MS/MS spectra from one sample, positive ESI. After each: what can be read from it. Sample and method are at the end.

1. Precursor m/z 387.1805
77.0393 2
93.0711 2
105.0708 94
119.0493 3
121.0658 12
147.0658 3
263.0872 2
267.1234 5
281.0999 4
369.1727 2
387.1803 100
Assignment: Composition C22H27O6+; not identified further. A better scan would help confirm this. Observed at 0.5 min.

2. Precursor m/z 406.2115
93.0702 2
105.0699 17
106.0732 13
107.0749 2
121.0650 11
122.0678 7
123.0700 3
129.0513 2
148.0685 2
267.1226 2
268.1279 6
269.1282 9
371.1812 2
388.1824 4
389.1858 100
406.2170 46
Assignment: Fragments with one fitting formula: 121.0650 C8H9O+, 105.0699 C8H9+. No formula scored well. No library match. Observed at 0.5 min.

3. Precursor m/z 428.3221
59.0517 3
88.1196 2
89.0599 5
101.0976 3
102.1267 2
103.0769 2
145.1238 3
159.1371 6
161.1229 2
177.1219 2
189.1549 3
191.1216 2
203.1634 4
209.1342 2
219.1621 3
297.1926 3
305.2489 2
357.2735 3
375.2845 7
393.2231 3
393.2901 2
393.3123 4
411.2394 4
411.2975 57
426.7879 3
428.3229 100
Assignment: Fragments with one fitting formula: 89.0599 C4H9O2+. No formula scored well. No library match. Observed at 0.5 min.

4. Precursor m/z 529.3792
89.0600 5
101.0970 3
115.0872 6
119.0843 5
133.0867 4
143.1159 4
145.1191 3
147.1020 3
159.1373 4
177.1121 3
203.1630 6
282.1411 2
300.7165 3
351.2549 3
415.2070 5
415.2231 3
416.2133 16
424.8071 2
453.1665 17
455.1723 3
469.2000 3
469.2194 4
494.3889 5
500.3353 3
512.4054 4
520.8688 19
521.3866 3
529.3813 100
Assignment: Fragments with one fitting formula: 147.1020 C7H15O3+, 115.0872 C5H11N2O+, 89.0600 C4H9O2+. Commonly read as 89.0600 (polyethylene glycol unit), though other structures fit. No formula scored well. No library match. Observed at 0.6 min.

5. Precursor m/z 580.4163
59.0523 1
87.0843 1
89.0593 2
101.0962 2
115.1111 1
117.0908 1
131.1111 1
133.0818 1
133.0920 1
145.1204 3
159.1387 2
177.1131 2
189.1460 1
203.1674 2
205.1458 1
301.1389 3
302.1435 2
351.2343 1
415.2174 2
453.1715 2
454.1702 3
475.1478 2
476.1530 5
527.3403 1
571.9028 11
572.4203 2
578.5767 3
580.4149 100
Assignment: Fragments with one fitting formula: 101.0962 C6H13O+, 89.0593 C4H9O2+. Commonly read as 89.0593 (polyethylene glycol unit), though other structures fit. No formula scored well. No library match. Observed at 0.6 min.

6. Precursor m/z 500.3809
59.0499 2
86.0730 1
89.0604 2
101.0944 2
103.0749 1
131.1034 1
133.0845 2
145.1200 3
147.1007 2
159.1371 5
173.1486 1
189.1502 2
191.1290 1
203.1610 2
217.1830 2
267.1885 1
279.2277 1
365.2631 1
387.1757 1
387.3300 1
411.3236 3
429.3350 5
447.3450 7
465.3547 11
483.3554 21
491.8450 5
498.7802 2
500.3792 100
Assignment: Fragments with one fitting formula: 89.0604 C4H9O2+, 59.0499 C3H7O+. No formula scored well. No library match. Observed at 0.6 min.

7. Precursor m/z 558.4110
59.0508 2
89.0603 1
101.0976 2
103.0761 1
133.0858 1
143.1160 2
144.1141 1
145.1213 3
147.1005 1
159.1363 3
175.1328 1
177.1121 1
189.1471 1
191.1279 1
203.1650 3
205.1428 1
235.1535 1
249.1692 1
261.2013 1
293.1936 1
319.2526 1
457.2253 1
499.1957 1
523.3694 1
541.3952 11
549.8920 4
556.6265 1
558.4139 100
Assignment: Fragments with one fitting formula: 103.0761 C5H11O2+, 89.0603 C4H9O2+. No formula scored well. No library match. Observed at 0.6 min.

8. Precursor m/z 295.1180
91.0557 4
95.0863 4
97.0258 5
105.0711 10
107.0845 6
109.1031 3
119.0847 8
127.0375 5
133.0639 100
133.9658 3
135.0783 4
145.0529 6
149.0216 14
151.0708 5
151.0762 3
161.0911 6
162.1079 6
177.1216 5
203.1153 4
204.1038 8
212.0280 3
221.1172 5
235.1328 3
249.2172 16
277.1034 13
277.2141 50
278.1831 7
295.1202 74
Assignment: Neutral losses: C6H10O5 to 133.0639. Fragments with one fitting formula: 119.0847 C9H11+, 107.0845 C8H11+. No formula scored well. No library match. Observed at 0.6 min.

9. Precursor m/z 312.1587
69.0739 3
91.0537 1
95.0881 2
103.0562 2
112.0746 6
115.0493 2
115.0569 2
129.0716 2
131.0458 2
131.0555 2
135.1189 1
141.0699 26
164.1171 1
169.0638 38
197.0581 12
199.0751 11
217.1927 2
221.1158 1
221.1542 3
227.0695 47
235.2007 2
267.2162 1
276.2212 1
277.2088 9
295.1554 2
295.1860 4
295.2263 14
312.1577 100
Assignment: [M+H]+ of C19H21NO3; best candidate, uncertain: Piperettine, O=C(C=CC=CC=Cc1ccc2c(c1)OCO2)N1CCCCC1. Class: Benzodioxoles. Confidence 0.69. Observed at 0.8 min.
Fragment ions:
- 312.1577 = C19H22NO3+ precursor
- 227.0695 = C14H11O3+
- 199.0751 = C13H11O2+
- 169.0638 = C12H9O+
- 141.0699 = C11H9+
- 112.0746 = C6H10NO+
Ranked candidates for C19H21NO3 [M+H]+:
- Piperettine, O=C(C=CC=CC=Cc1ccc2c(c1)OCO2)N1CCCCC1 0.69
- something else 0.31

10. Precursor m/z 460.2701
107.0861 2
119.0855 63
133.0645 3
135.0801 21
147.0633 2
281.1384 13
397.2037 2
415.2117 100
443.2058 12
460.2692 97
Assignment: Tentative composition C26H38NO6+. Confidence 0.59. Observed at 0.8 min.
Fragment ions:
- 460.2692 = C26H38NO6+ precursor
- 415.2117 = C24H31O6+
- 281.1384 = C15H21O5+
- 135.0801 = C9H11O+
- 119.0855 = C9H11+

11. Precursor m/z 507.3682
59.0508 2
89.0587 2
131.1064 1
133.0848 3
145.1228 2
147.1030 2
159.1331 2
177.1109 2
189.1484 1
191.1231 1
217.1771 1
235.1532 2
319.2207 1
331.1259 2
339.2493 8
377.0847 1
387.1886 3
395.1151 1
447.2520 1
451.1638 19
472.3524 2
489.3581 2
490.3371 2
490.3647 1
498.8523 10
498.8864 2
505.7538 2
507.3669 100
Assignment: Neutral losses: H2O to 489.3581. Fragments with one fitting formula: 145.1228 C8H17O2+, 89.0587 C4H9O2+. No formula scored well. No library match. Observed at 0.8 min.

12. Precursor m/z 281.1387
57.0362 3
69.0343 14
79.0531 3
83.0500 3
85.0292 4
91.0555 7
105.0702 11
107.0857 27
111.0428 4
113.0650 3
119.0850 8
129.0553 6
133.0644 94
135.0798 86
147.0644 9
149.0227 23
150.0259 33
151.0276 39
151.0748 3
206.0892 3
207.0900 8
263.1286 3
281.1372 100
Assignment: Ion C15H21O5+, likely [M+H]+ of C15H20O5; structure open. Confidence 0.74. Observed at 0.8 min.
Fragment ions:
- 281.1372 = C15H21O5+ precursor
- 149.0227 = C8H5O3+
- 147.0644 = C6H11O4+
- 135.0798 = C9H11O+
- 133.0644 = C9H9O+
- 129.0553 = C6H9O3+
- 119.0850 = C9H11+
- 107.0857 = C8H11+
- 105.0702 = C8H9+
- 85.0292 = C4H5O2+
- 69.0343 = C4H5O+

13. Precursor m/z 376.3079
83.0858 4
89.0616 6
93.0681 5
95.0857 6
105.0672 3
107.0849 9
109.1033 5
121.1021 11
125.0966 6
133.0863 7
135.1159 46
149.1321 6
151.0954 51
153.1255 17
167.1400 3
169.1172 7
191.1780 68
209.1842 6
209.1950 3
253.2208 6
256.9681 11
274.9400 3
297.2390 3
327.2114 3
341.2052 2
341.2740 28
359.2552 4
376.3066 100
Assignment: Fragments with one fitting formula: 149.1321 C11H17+, 135.1159 C10H15+, 133.0863 C6H13O3+, 125.0966 C8H13O+, 107.0849 C8H11+, 95.0857 C7H11+, 83.0858 C6H11+. No formula scored well. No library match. Observed at 0.8 min.

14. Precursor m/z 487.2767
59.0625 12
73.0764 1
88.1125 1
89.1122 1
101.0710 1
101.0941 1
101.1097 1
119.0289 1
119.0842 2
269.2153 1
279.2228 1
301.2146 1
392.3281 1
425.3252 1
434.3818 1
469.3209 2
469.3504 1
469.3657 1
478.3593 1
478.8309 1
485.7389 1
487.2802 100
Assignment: Fragments with one fitting formula: 101.0710 C4H9N2O+, 88.1125 C5H14N+, 73.0764 C3H9N2+. No formula scored well. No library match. Observed at 0.8 min.

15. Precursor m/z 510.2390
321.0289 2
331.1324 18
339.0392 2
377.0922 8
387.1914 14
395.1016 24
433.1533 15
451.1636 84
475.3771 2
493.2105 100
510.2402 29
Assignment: Ion C22H42NO8P2+, likely [M+NH4]+ of C22H38O8P2; structure open. A better scan would help confirm this. Confidence 0.77. Observed at 0.8 min.
Fragment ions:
- 510.2402 = C22H42NO8P2+ precursor
- 493.2105 = C22H39O8P2+
- 451.1636 = C19H33O8P2+
- 433.1533 = C19H31O7P2+
- 395.1016 = C15H25O8P2+

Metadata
Run type: pooled QC
Method: positive mode QTOF
Dataset: Metabolomics Workbench ST000677 - GNPS - Nonalcoholic steatohepatitis (NASH) changes with S.Q. Leptin administrations
Tags: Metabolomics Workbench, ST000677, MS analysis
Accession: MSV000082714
